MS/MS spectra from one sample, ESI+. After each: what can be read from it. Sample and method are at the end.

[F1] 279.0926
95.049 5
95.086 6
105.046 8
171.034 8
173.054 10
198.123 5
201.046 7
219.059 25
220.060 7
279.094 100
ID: Best ion formula, uncertain: C18H16OP+. tR 26.7 min.

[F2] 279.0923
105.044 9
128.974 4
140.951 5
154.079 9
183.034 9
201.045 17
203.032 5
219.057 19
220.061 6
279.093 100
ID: Composition C18H16OP+; not identified further. tR 26.7 min.

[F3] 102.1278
46.065 10 C2H8N+ loss of C4H8
58.065 16 C3H8N+ loss of C3H8
59.060 9
61.028 3
72.082 11
74.097 29 C4H12N+ loss of C2H4
88.023 5
99.064 2
100.076 5
102.128 100 precursor
ID: Tentatively Triethylamine, CCN(CC)CC (C6H15N, [M+H]+). This scan alone may not settle the call. Confidence 0.62. tR 26.7 min.
Candidates for C6H15N [M+H]+, with the chance of each: Triethylamine, CCN(CC)CC, p=62%; none of these, p=38%

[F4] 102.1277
46.065 7 C2H8N+ loss of C4H8
58.064 24 C3H8N+ loss of C3H8
59.060 6
61.028 5
74.097 7 C4H12N+ loss of C2H4
102.128 100 precursor
ID: Tentatively Triethylamine, CCN(CC)CC (C6H15N, [M+H]+). This scan alone may not settle the call. Confidence 0.58. tR 26.8 min.
Candidates for C6H15N [M+H]+, with the chance of each: Triethylamine, CCN(CC)CC, p=58%; none of these, p=42%

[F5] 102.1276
46.065 10 C2H8N+ loss of C4H8
58.065 22 C3H8N+ loss of C3H8
58.077 3
59.060 4
72.081 8 C4H10N+ loss of C2H6
74.097 14 C4H12N+ loss of C2H4
93.054 5
97.029 4
102.128 100 precursor
ID: [M+H]+ of C6H15N; a weak lead is Triethylamine, CCN(CC)CC or something close to it. Confidence 0.50. tR 26.8 min.
Candidates for C6H15N [M+H]+, with the chance of each: Triethylamine, CCN(CC)CC, p=48%; none of these, p=52%

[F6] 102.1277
46.066 9 C2H8N+ loss of C4H8
58.029 5
58.065 19 C3H8N+ loss of C3H8
59.060 4
59.069 6
61.027 5
74.096 10 C4H12N+ loss of C2H4
102.128 100 precursor
ID: Ion C6H16N+, likely [M+H]+ of C6H15N; structure open. Class: Organonitrogen compounds. Confidence 0.86. tR 26.8 min.
Candidates for C6H15N [M+H]+, with the chance of each: Triethylamine, CCN(CC)CC, p=47%; none of these, p=53%

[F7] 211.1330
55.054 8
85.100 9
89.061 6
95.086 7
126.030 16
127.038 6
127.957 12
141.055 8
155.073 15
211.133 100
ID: Small ions: 141.055 C7H9O3+, 95.086 C7H11+, 55.054 C4H7+. tR 26.8 min.

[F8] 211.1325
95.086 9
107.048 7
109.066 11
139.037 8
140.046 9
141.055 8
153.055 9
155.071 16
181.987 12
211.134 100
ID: Best ion formula, uncertain: C12H19O3+. tR 26.8 min.

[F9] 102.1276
46.065 8 C2H8N+ loss of C4H8
58.065 41 C3H8N+ loss of C3H8
59.059 5
61.033 3
74.096 22 C4H12N+ loss of C2H4
97.028 6
98.058 3
100.077 5
102.128 100 precursor
ID: [M+H]+ of C6H15N; a weak lead is Triethylamine, CCN(CC)CC or something close to it. Confidence 0.50. tR 26.8 min.
Candidates for C6H15N [M+H]+, with the chance of each: Triethylamine, CCN(CC)CC, p=48%; none of these, p=52%

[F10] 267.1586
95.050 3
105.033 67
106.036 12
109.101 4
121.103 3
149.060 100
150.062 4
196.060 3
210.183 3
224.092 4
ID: Formula candidates: C15H23O4+ (score 0.62, explains 46%). Under C15H23O4+: assigned ions: 149.060 C9H9O2+, 105.033 C7H5O+. tR 26.9 min.

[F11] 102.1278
46.065 3 C2H8N+ loss of C4H8
58.065 14 C3H8N+ loss of C3H8
59.061 4
74.097 24 C4H12N+ loss of C2H4
102.128 100 precursor
ID: [M+H]+ of C6H15N; a weak lead is Triethylamine, CCN(CC)CC or something close to it. Confidence 0.51. tR 26.9 min.
Candidates for C6H15N [M+H]+, with the chance of each: Triethylamine, CCN(CC)CC, p=48%; none of these, p=52%

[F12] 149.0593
69.074 5
77.037 4
85.091 7
95.969 4
105.034 100 C7H5O+ loss of C2H4O
105.070 11 C8H9+ loss of CO2
106.037 18
106.064 4
130.064 7
149.058 27 precursor
ID: Tentatively Cinnamic acid, O=C(O)C=Cc1ccccc1 (C9H8O2, [M+H]+). Confidence 0.56. tR 26.9 min.
Candidates for C9H8O2 [M+H]+, with the chance of each: Cinnamic acid, O=C(O)C=Cc1ccccc1, p=56%; Vinyl benzoate, C=COC(=O)c1ccccc1, p=10%; none of these, p=34%

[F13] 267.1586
95.049 4 C6H7O+
105.034 94 C7H5O+
106.036 8
106.048 4
117.090 2
130.074 2
149.060 100 C9H9O2+
150.063 11
196.060 5
224.091 4
ID: Tentatively 2-(2-butoxyethoxy)ethyl benzoate, CCCCOCCOCCOC(=O)c1ccccc1 (C15H22O4, [M+H]+). Confidence 0.66. tR 26.9 min.
Candidates for C15H22O4 [M+H]+, with the chance of each: 2-(2-butoxyethoxy)ethyl benzoate, CCCCOCCOCCOC(=O)c1ccccc1, p=66%; none of these, p=34%

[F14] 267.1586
45.033 2
95.050 7 C6H7O+
105.034 77 C7H5O+
106.036 6
109.099 1
137.133 1
149.060 100 C9H9O2+
150.063 14
224.093 4
228.237 1
ID: Tentatively 2-(2-butoxyethoxy)ethyl benzoate, CCCCOCCOCCOC(=O)c1ccccc1 (C15H22O4, [M+H]+). Class: Benzene and substituted derivatives. Confidence 0.68. tR 26.9 min.
Candidates for C15H22O4 [M+H]+, with the chance of each: 2-(2-butoxyethoxy)ethyl benzoate, CCCCOCCOCCOC(=O)c1ccccc1, p=68%; none of these, p=32%

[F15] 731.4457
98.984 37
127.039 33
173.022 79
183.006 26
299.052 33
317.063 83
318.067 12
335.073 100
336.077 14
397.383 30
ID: Small ions: 127.039 C6H7O3+. tR 26.9 min.

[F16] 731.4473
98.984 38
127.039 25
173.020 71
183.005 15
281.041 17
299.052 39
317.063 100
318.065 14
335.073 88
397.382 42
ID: Small ions: 127.039 C6H7O3+. tR 26.9 min.

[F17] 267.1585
95.049 6 C6H7O+
105.034 98 C7H5O+
106.037 4
149.060 100 C9H9O2+
149.133 1
150.063 10
196.058 2
ID: Tentatively 2-(2-butoxyethoxy)ethyl benzoate, CCCCOCCOCCOC(=O)c1ccccc1 (C15H22O4, [M+H]+). Class: Benzene and substituted derivatives. Confidence 0.68. tR 26.9 min.
Candidates for C15H22O4 [M+H]+, with the chance of each: 2-(2-butoxyethoxy)ethyl benzoate, CCCCOCCOCCOC(=O)c1ccccc1, p=68%; none of these, p=32%

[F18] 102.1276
46.065 18 C2H8N+ loss of C4H8
53.014 4
58.028 6
58.065 31 C3H8N+ loss of C3H8
72.079 4
74.096 11 C4H12N+ loss of C2H4
75.105 4
88.022 4
100.076 4
102.128 100 precursor
ID: [M+H]+ of C6H15N, probably Triethylamine, CCN(CC)CC. Class: Organonitrogen compounds. This scan alone may not settle the call. Confidence 0.78. tR 27.0 min.
Candidates for C6H15N [M+H]+, with the chance of each: Triethylamine, CCN(CC)CC, p=78%; none of these, p=22%

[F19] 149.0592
51.023 12 C4H3+ loss of C5H6O2
53.038 5 C4H5+ loss of C5H4O2
93.057 5
95.049 12 C6H7O+ loss of C3H2O
105.033 100 C7H5O+ loss of C2H4O
106.047 9
121.027 7
121.041 7
147.045 5
149.060 35 precursor
ID: Ion C9H9O2+, likely [M+H]+ of C9H8O2; structure open. Confidence 0.89. tR 27.0 min.
Candidates for C9H8O2 [M+H]+, with the chance of each: Vinyl benzoate, C=COC(=O)c1ccccc1, p=39%; 5,6-didehydro-3,4a-dihydro-2H-cyclohepta[b][1,4]dioxine, C1#CC2OCCOC2=CC=C1, p=15%; none of these, p=46%

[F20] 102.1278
58.066 15 C3H8N+ loss of C3H8
59.060 9
61.030 5
74.097 13 C4H12N+ loss of C2H4
99.063 6
102.128 100 precursor
ID: [M+H]+ of C6H15N, probably Triethylamine, CCN(CC)CC. This scan alone may not settle the call. Confidence 0.78. tR 27.0 min.
Candidates for C6H15N [M+H]+, with the chance of each: Triethylamine, CCN(CC)CC, p=78%; none of these, p=22%

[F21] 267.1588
95.049 5 C6H7O+
95.086 2
105.034 90 C7H5O+
106.038 4
115.053 1
135.117 1
149.060 100 C9H9O2+
150.064 12
168.066 1
ID: Tentatively 2-(2-butoxyethoxy)ethyl benzoate, CCCCOCCOCCOC(=O)c1ccccc1 (C15H22O4, [M+H]+). Class: Benzene and substituted derivatives. Confidence 0.69. tR 27.0 min.
Candidates for C15H22O4 [M+H]+, with the chance of each: 2-(2-butoxyethoxy)ethyl benzoate, CCCCOCCOCCOC(=O)c1ccccc1, p=69%; none of these, p=31%

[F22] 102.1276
46.065 6 C2H8N+ loss of C4H8
58.066 14 C3H8N+ loss of C3H8
59.060 5
59.069 5
61.029 4
71.928 3
72.080 5 C4H10N+ loss of C2H6
74.097 28 C4H12N+ loss of C2H4
102.128 100 precursor
ID: [M+H]+ of C6H15N; a weak lead is Triethylamine, CCN(CC)CC or something close to it. Confidence 0.50. tR 27.0 min.
Candidates for C6H15N [M+H]+, with the chance of each: Triethylamine, CCN(CC)CC, p=48%; none of these, p=52%

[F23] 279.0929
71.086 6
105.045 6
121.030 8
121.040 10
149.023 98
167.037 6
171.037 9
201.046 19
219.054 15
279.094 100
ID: Composition C18H16OP+; not identified further. This scan alone may not settle the call. tR 27.0 min.

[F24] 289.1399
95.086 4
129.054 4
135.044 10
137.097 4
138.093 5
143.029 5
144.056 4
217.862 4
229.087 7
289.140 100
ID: Best ion formula, uncertain: C15H22NaO4+. tR 27.0 min.

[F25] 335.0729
83.048 11
98.984 100 H4O4P+
109.029 38 C6H5O2+
116.997 27
127.039 65 C6H7O3+
141.071 11
145.048 15
173.022 86 C3H10O6P+
277.237 35
291.128 11
ID: Best ion formula, uncertain: C9H20O11P+. This scan alone may not settle the call. Confidence 0.80. tR 27.1 min.
Candidates for C9H19O11P [M+H]+, with the chance of each: Glycerylphosphoinositol, O=P(O)(OCC(O)CO)OC1C(O)C(O)C(O)C(O)C1O, p=9%; O=P(O)(O)OCC(O)COC1C(CO)OC(O)C(O)C1O, p=8%; O=P(O)(O)OCC(CO)OC1OC(CO)C(O)C(O)C1O, p=3%; none of these, p=80%

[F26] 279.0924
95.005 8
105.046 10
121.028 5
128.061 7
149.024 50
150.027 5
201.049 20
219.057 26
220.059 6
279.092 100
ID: Composition C18H16OP+; not identified further. tR 27.1 min.

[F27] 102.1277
46.029 9
46.065 24 C2H8N+ loss of C4H8
58.065 39 C3H8N+ loss of C3H8
59.032 6
59.061 10
70.037 6
74.097 49 C4H12N+ loss of C2H4
95.031 6
102.128 100 precursor
ID: Ion C6H16N+, likely [M+H]+ of C6H15N; structure open. Confidence 0.87. tR 27.1 min.
Candidates for C6H15N [M+H]+, with the chance of each: Triethylamine, CCN(CC)CC, p=48%; none of these, p=52%

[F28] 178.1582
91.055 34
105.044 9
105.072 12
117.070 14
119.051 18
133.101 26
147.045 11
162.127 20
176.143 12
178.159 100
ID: Ion C12H20N+, likely [M+H]+ of C12H19N; structure open. tR 27.1 min.

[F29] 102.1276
46.065 18 C2H8N+ loss of C4H8
47.073 7
58.065 49 C3H8N+ loss of C3H8
61.028 7
72.083 5
74.100 10
75.092 4
102.128 100 precursor
ID: Tentatively Triethylamine, CCN(CC)CC (C6H15N, [M+H]+). This scan alone may not settle the call. Confidence 0.63. tR 27.1 min.
Candidates for C6H15N [M+H]+, with the chance of each: Triethylamine, CCN(CC)CC, p=63%; none of these, p=37%

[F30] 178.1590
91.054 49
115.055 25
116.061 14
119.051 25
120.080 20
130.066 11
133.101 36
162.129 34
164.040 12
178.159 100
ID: Ion C12H20N+, likely [M+H]+ of C12H19N; structure open. tR 27.2 min.

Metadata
Sample origin: Stereospermum acuminatissimum
Study design: Dereplication of iridoid-type compounds in an extract of Stereospermum acuminatissimum using GNPS molecular networking.
Title: extraction of irridoids from stereospermum genus.
